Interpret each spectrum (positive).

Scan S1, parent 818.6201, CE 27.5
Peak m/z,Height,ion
89.0603,100,C4H9O2+
133.0861,54,C6H13O3+
71.0863,31,C5H11+
57.0708,29,C4H9+
177.1123,19,C8H17O4+
85.1019,18,C6H13+
87.0447,12,C4H7O2+
73.0656,11,C4H9O+
117.0914,10,C6H13O2+
97.1018,7,C7H13+
299.2950,5,C19H39O2+
83.0863,5,C6H11+
69.0707,4,C5H9+
131.0707,4,
184.0737,4,
221.1387,4,
343.3211,3,
59.0500,3,
Assignment: Tentatively CCCCCCCCCCCCCCCOCCOCCOCCOCCOCCOCCOCCOCCOCCOCCOCCOCCOCCO or a related isomer (C41H84O14, [M+NH4]+). (p = 0.51).
Possible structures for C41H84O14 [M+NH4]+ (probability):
  CCCCCCCCCCCCCCCOCCOCCOCCOCCOCCOCCOCCOCCOCCOCCOCCOCCOCCO 0.51
  none of these 0.49

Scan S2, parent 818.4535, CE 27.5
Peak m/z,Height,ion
85.0291,100,C4H5O2+
60.0817,77,C3H10N+
368.1554,42,C14H26NO10+
818.4529,40,C40H68NO16+ precursor
93.0704,35,C7H9+
107.0860,32,C8H11+
102.0918,29,C5H12NO+
81.0706,24,C6H9+
774.4629,23,
638.3895,22,
69.0343,20,C4H5O+
95.0861,20,C7H11+
324.1655,20,C13H26NO8+
127.0393,19,C6H7O3+
97.0290,19,C5H5O2+
105.0704,17,C8H9+
91.0548,16,C7H7+
144.1021,16,C7H14NO2+
Assignment: Ion formula probably C40H68NO16+. (p = 0.83).

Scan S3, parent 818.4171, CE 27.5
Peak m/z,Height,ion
176.0919,100,C7H14NO4+
620.3427,87,
140.0707,79,
158.0814,69,C7H12NO3+
119.0859,55,C9H11+
105.0704,53,C8H9+
145.1013,45,C11H13+
81.0706,44,C6H9+
107.0860,41,C8H11+
112.0397,41,
93.0704,38,C7H9+
638.3541,35,C33H52NO11+
91.0548,31,C7H7+
133.1013,30,C10H13+
159.1170,28,C12H15+
95.0861,28,C7H11+
95.0497,28,C6H7O+
187.1485,27,C14H19+
Assignment: Ion formula probably C39H64NO17+. (p = 0.89).

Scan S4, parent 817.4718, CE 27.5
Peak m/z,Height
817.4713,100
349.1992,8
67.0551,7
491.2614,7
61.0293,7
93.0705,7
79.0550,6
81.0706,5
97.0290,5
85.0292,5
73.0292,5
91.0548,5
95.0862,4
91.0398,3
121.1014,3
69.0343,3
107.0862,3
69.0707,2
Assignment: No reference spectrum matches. No confident formula. Fragments with one fitting formula: 121.1014 C9H13+, 107.0862 C8H11+, 97.0290 C5H5O2+, 95.0862 C7H11+, 93.0705 C7H9+, 91.0548 C7H7+, 91.0398 C3H7O3+, 81.0706 C6H9+, 79.0550 C6H7+. Commonly read as 91.0548 (benzyl or tropylium), though other structures fit.

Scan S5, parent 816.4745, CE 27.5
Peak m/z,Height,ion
654.4211,100,
98.0606,95,
112.0762,92,
158.0814,83,C7H12NO3+
87.0447,77,C4H7O2+
69.0344,65,C4H5O+
816.4742,65,C41H70NO15+ precursor
126.0553,64,
86.0608,52,
610.3953,39,C33H56NO9+
93.0705,36,C7H9+
70.0660,34,
144.0657,34,
67.0551,32,C5H7+
79.0550,31,C6H7+
130.0864,27,
81.0706,25,C6H9+
84.0816,24,
Assignment: Ion formula probably C41H70NO15+. (p = 0.59).

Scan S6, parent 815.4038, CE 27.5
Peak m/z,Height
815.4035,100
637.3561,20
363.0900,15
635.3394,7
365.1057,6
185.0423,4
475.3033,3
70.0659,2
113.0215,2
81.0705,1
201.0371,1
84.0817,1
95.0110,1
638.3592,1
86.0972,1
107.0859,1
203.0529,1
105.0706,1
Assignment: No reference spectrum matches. No confident formula. Fragments with one fitting formula: 107.0859 C8H11+, 86.0972 C5H12N+, 81.0705 C6H9+.

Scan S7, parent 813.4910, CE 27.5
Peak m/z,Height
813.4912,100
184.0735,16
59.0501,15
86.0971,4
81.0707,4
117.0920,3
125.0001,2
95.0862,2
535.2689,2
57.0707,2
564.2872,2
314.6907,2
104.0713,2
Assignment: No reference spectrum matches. No confident formula. Fragments with one fitting formula: 104.0713 C4H10NO2+, 95.0862 C7H11+, 86.0971 C5H12N+.

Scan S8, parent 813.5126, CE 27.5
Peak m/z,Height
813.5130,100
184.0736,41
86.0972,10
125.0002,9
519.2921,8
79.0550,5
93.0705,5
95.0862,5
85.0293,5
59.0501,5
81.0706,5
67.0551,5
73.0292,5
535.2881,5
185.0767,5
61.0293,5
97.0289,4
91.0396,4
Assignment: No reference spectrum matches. No confident formula. Fragments with one fitting formula: 97.0289 C5H5O2+, 95.0862 C7H11+, 93.0705 C7H9+, 91.0396 C3H7O3+, 86.0972 C5H12N+, 81.0706 C6H9+, 79.0550 C6H7+, 73.0292 C3H5O2+.

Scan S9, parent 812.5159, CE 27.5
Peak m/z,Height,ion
79.0550,100,C6H7+
67.0551,87,C5H7+
93.0705,85,C7H9+
307.2269,78,C19H31O3+
81.0706,75,C6H9+
97.0654,73,C6H9O+
91.0549,65,C7H7+
69.0707,49,C5H9+
95.0861,46,C7H11+
105.0704,43,C8H9+
121.1015,35,C9H13+
107.0860,32,C8H11+
131.0857,29,C10H11+
133.1014,27,C10H13+
501.3567,26,
273.1852,25,C18H25O2+
81.0343,24,C5H5O+
119.0859,23,C9H11+
Assignment: Ion formula probably C43H74NO13+. (p = 0.56).

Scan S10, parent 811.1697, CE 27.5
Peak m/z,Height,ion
811.1702,100,C36H36NaO20+ precursor
363.0685,15,C15H16NaO9+
649.1166,13,C30H26NaO15+
156.0431,1,
537.9234,1,
361.0439,1,
406.8113,1,
808.3040,1,
458.0732,1,
458.4369,1,
Assignment: Ion formula probably C36H36NaO20+. (p = 0.51).

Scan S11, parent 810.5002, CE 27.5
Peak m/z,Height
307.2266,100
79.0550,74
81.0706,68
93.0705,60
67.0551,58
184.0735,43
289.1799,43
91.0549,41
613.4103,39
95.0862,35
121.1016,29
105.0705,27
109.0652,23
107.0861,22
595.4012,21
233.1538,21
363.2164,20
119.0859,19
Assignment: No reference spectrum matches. No confident formula. Fragments with one fitting formula: 121.1016 C9H13+, 119.0859 C9H11+, 109.0652 C7H9O+, 107.0861 C8H11+, 105.0705 C8H9+, 95.0862 C7H11+, 93.0705 C7H9+, 91.0549 C7H7+, 81.0706 C6H9+, 79.0550 C6H7+. Commonly read as 91.0549 (benzyl or tropylium), though other structures fit.

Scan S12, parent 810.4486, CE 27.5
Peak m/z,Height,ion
85.0291,100,C4H5O2+
81.0706,74,C6H9+
95.0862,62,C7H11+
271.2423,56,C20H31+
107.0860,55,C8H11+
109.1017,48,C8H13+
119.0859,47,C9H11+
93.0706,45,C7H9+
145.0498,45,C6H9O4+
105.0704,42,C8H9+
121.1015,37,C9H13+
163.0602,31,C6H11O5+
149.1327,29,C11H17+
97.0290,29,C5H5O2+
127.0393,27,C6H7O3+
161.1327,27,C12H17+
67.0551,25,C5H7+
133.1013,25,C10H13+
Assignment: Likely Lyciumoside II, C=CC(C)(CCC=C(C)CCC=C(C)CCC=C(C)COC1OC(CO)C(O)C(O)C1OC1OC(CO)C(O)C(O)C1O)OC1OC(CO)C(O)C(O)C1O or a close isomer (C38H64O17, [M+NH4]+). (p = 0.71).

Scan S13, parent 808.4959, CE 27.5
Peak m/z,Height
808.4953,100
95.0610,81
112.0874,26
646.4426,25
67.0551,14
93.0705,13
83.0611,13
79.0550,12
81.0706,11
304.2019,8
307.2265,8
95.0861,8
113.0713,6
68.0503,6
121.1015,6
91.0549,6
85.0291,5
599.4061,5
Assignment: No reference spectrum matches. No confident formula. Mass differences fit C6H10O5 to 646.4426. Fragments with one fitting formula: 121.1015 C9H13+, 113.0713 C5H9N2O+, 112.0874 C5H10N3+, 95.0861 C7H11+, 95.0610 C5H7N2+, 93.0705 C7H9+, 91.0549 C7H7+, 85.0291 C4H5O2+, 83.0611 C4H7N2+, 81.0706 C6H9+, 79.0550 C6H7+.

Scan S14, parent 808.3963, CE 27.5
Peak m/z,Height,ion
81.0706,100,C6H9+
107.0860,87,C8H11+
95.0861,79,C7H11+
93.0705,71,C7H9+
105.0704,69,C8H9+
119.0859,68,C9H11+
109.1016,64,C8H13+
271.2422,60,C20H31+
121.1015,58,C9H13+
85.0291,53,C4H5O2+
67.0551,46,C5H7+
161.1327,36,C12H17+
215.1796,35,C16H23+
79.0549,34,C6H7+
149.1327,33,C11H17+
159.1170,33,C12H15+
133.1014,33,C10H13+
91.0549,31,C7H7+
Assignment: C37H62NO18+; most likely C37H58O18 as [M+NH4]+. No structure assigned. (p = 0.80).

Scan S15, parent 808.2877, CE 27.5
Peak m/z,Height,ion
147.0442,100,C9H7O2+
119.0495,23,C8H7O+
176.0919,12,C7H14NO4+
91.0549,12,C7H7+
85.0291,8,C4H5O2+
140.0708,7,C7H10NO2+
484.1815,6,C22H30NO11+
158.0814,5,C7H12NO3+
112.0397,4,C5H6NO2+
309.0973,3,
97.0290,3,
123.0443,3,
808.2896,3,C34H50NO21+ precursor
291.0865,2,
81.0342,2,
69.0344,2,
Assignment: C34H50NO21+; most likely C34H49NO21 as [M+H]+. No structure assigned. (p = 0.87).

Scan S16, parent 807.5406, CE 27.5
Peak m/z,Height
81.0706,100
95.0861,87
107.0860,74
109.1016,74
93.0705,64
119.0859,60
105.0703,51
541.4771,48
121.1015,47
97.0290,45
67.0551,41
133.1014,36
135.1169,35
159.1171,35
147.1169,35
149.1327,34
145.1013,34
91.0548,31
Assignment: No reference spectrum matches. No confident formula. Fragments with one fitting formula: 159.1171 C12H15+, 149.1327 C11H17+, 147.1169 C11H15+, 145.1013 C11H13+, 135.1169 C10H15+, 133.1014 C10H13+, 121.1015 C9H13+, 119.0859 C9H11+, 109.1016 C8H13+, 107.0860 C8H11+, 105.0703 C8H9+, 97.0290 C5H5O2+, 95.0861 C7H11+, 93.0705 C7H9+, 91.0548 C7H7+, 81.0706 C6H9+. Commonly read as 91.0548 (benzyl or tropylium), though other structures fit.

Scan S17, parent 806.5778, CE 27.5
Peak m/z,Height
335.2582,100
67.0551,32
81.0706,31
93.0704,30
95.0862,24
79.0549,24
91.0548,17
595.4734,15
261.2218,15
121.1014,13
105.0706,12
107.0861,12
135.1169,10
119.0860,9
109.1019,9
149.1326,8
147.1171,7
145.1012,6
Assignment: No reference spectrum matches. No confident formula. Fragments with one fitting formula: 149.1326 C11H17+, 147.1171 C11H15+, 145.1012 C11H13+, 135.1169 C10H15+, 121.1014 C9H13+, 119.0860 C9H11+, 109.1019 C8H13+, 107.0861 C8H11+, 105.0706 C8H9+, 95.0862 C7H11+, 93.0704 C7H9+, 91.0548 C7H7+, 81.0706 C6H9+, 79.0549 C6H7+. Commonly read as 91.0548 (benzyl or tropylium), though other structures fit.

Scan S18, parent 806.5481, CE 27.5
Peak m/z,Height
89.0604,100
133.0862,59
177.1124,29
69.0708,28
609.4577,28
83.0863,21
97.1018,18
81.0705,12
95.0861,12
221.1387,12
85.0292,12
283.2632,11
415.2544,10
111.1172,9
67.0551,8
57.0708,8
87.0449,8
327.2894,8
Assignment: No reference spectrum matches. No confident formula. Fragments with one fitting formula: 133.0862 C6H13O3+, 111.1172 C8H15+, 97.1018 C7H13+, 95.0861 C7H11+, 89.0604 C4H9O2+, 85.0292 C4H5O2+, 83.0863 C6H11+, 81.0705 C6H9+. Commonly read as 133.0862 (polyethylene glycol unit), 89.0604 (polyethylene glycol unit), though other structures fit.

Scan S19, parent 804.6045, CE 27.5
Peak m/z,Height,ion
89.0603,100,C4H9O2+
133.0861,51,C6H13O3+
57.0708,28,C4H9+
71.0864,28,C5H11+
177.1123,20,C8H17O4+
85.1019,16,C6H13+
87.0447,15,C4H7O2+
73.0656,11,C4H9O+
184.0736,10,C9H12O4+•
117.0913,10,C6H13O2+
285.2790,6,C18H37O2+
69.0707,5,C5H9+
97.1019,5,C7H13+
131.0704,4,C6H11O3+
221.1384,4,C10H21O5+
83.0863,4,
111.1173,4,
161.1174,3,
Assignment: Tentatively CCCCCCCCCCCCCCOCCOCCOCCOCCOCCOCCOCCOCCOCCOCCOCCOCCOCCO or a related isomer (C40H82O14, [M+NH4]+). Likely class: Organooxygen compounds. (p = 0.51).
Possible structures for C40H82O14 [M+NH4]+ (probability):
  CCCCCCCCCCCCCCOCCOCCOCCOCCOCCOCCOCCOCCOCCOCCOCCOCCOCCO 0.51
  none of these 0.49

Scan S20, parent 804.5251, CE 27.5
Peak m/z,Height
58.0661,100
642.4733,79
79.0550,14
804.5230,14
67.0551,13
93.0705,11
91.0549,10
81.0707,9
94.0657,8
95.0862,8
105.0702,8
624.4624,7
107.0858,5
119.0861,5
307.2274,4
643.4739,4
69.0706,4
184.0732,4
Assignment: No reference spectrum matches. No confident formula. Mass differences fit C6H10O5 to 642.4733. Fragments with one fitting formula: 105.0702 C8H9+, 95.0862 C7H11+, 94.0657 C6H8N+, 93.0705 C7H9+, 91.0549 C7H7+, 81.0707 C6H9+, 79.0550 C6H7+.

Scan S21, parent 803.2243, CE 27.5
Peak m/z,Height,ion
317.0656,100,C16H13O7+
479.1189,15,C22H23O12+
302.0423,12,C15H10O7+•
85.0291,8,C4H5O2+
153.0183,5,C7H5O4+
61.0293,4,
274.0471,4,
285.0396,4,
97.0289,3,
91.0396,3,
318.0687,2,
229.0493,2,
145.0496,2,
Assignment: Tentatively Isorhamnetin 3-gentiobioside-7-glucoside, COc1cc(-c2oc3cc(OC4OC(CO)C(O)C(O)C4O)cc(O)c3c(=O)c2OC2OC(COC3OC(CO)C(O)C(O)C3O)C(O)C(O)C2O)ccc1O or a related isomer (C34H42O22, [M+H]+). Likely class: Flavonoids. (p = 0.52).
Possible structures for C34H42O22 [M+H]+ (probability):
  COc1cc(-c2oc3cc(OC4OC(COC5OC(CO)C(O)C(O)C5O)C(O)C(O)C4O)cc(O)c3c(=O)c2OC2OC(CO)C(O)C(O)C2O)ccc1O 0.21
  Brassicoside, COc1cc(-c2oc3cc(OC4OC(CO)C(O)C(O)C4O)cc(O)c3c(=O)c2OC2OC(CO)C(O)C(O)C2OC2OC(CO)C(O)C(O)C2O)ccc1O 0.05
  COc1cc(-c2oc3cc(OC4OC(CO)C(O)C(O)C4OC4OC(CO)C(O)C(O)C4O)cc(O)c3c(=O)c2OC2OC(CO)C(O)C(O)C2O)ccc1O (in silico) 0.05
  Isorhamnetin 3-gentiobioside-7-glucoside, COc1cc(-c2oc3cc(OC4OC(CO)C(O)C(O)C4O)cc(O)c3c(=O)c2OC2OC(COC3OC(CO)C(O)C(O)C3O)C(O)C(O)C2O)ccc1O 0.04
  none of these 0.65

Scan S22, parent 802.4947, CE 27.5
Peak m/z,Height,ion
109.1016,100,C8H13+
67.0551,94,C5H7+
81.0706,68,C6H9+
173.1177,57,C9H17O3+
95.0861,53,C7H11+
107.0860,52,C8H11+
119.0859,43,C9H11+
299.1489,43,C15H23O6+
93.0705,42,C7H9+
105.0703,40,C8H9+
121.1015,36,C9H13+
271.2423,32,C20H31+
79.0550,25,C6H7+
81.0343,25,C5H5O+
91.0548,23,C7H7+
159.1169,20,C12H15+
149.1326,19,C11H17+
161.1328,18,C12H17+
Assignment: C41H72NO14+; most likely C41H68O14 as [M+NH4]+. No structure assigned. Likely class: Prenol lipids. (p = 0.80).

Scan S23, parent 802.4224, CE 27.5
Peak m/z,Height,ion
622.3591,100,C33H52NO10+
176.0919,85,C7H14NO4+
140.0708,67,
158.0814,55,C7H12NO3+
93.0705,42,C7H9+
81.0706,40,C6H9+
119.0859,39,C9H11+
112.0397,38,
121.1015,33,C9H13+
105.0704,31,C8H9+
107.0860,28,C8H11+
95.0498,23,C6H7O+
95.0861,22,C7H11+
91.0549,21,C7H7+
123.0444,21,C7H7O2+
79.0550,19,C6H7+
133.1014,17,C10H13+
81.0343,16,C5H5O+
Assignment: Ion formula probably C39H64NO16+. (p = 0.82).

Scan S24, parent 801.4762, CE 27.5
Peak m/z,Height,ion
801.4761,100,C43H70NaO12+ precursor
491.2619,8,C25H40NaO8+
61.0293,7,C2H5O2+
79.0551,7,C6H7+
67.0551,6,C5H7+
85.0291,6,C4H5O2+
93.0705,6,C7H9+
97.0290,5,C5H5O2+
81.0707,5,C6H9+
91.0548,5,C7H7+
73.0293,5,C3H5O2+
95.0862,4,C7H11+
69.0344,3,C4H5O+
91.0396,3,C3H7O3+
333.2038,3,C18H30NaO4+
57.0344,3,C3H5O+
243.0850,3,C9H16NaO6+
551.2802,3,
Assignment: Ion formula probably C43H70NaO12+. (p = 0.51).

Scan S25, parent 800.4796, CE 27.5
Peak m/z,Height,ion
620.4160,100,C35H58NO8+
782.4689,52,C41H68NO13+ (loss of H2O)
86.0607,48,C4H8NO+
79.0550,37,C6H7+
93.0705,36,C7H9+
594.3998,33,
98.0606,32,C5H8NO+
307.2270,31,C19H31O3+
149.0963,29,C10H13O+
81.0706,29,C6H9+
87.0447,28,C4H7O2+
104.0711,27,C4H10NO2+
67.0551,27,C5H7+
267.1591,25,C15H23O4+
121.1015,21,C9H13+
95.0861,19,C7H11+
91.0549,19,C7H7+
112.0762,18,C6H10NO+
Assignment: C41H70NO14+; most likely C41H69NO14 as [M+H]+. No structure assigned. (p = 0.78).

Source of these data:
Source given for the study: Lycium chinense
Instrument: Q Exactive
Data set: Reference metabolome of Lycium chinense, several tissues, redundant spectra removed
